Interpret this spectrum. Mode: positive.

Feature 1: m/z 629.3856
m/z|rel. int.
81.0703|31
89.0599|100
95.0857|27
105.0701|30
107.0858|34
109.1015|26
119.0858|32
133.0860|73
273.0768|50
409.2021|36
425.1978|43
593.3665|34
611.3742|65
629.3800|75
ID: Precursor loses H2O to 611.3742, 2 H2O to 593.3665. Small ions: 119.0858 C9H11+, 109.1015 C8H13+, 107.0858 C8H11+, 105.0701 C8H9+, 95.0857 C7H11+, 89.0599 C4H9O2+, 81.0703 C6H9+. Eluted at 14.2 min.

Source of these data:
Species named by the depositors: Solanum lycopersicum
MS platform: Q Exactive
Method: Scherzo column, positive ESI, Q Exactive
Extract: methanol-water (1:1)
Material: soil
Data set: Tomato Endophyte Positive Mode
Repository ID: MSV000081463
